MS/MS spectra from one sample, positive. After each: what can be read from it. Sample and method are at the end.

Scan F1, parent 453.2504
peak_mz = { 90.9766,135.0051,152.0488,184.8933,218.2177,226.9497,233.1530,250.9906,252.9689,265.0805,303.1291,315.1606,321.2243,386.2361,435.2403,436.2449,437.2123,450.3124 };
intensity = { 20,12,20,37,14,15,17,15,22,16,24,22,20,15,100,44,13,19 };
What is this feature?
C25H33N4O4+; most likely C25H32N4O4 as [M+H]+. No structure assigned. Eluted at 421 s.

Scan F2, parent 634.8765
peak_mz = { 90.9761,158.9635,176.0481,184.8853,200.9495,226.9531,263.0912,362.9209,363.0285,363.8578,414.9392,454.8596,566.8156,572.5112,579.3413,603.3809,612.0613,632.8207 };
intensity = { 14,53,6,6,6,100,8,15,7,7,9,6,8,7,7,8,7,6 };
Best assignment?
Reads as inorganic or metal-containing ion. Eluted at 420 s.

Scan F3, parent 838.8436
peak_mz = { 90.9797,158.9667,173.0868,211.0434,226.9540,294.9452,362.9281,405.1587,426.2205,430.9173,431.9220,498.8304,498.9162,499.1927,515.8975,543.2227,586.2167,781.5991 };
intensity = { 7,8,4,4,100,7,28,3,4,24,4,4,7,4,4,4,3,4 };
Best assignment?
Likely salt cluster ion: C12H8O20F6Na11+. Eluted at 421 s.

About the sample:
Source: Flavonifractor plautii
Mass spectrometer: maXis
Method: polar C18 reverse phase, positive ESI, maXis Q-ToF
Medium: reinforced clostridial medium with bile salts
Extract: methanol
Strain: Clostridium orbiscindens CC43_001K
Time: 72 h anaerobic incubation
Material: bacterial culture
Dataset: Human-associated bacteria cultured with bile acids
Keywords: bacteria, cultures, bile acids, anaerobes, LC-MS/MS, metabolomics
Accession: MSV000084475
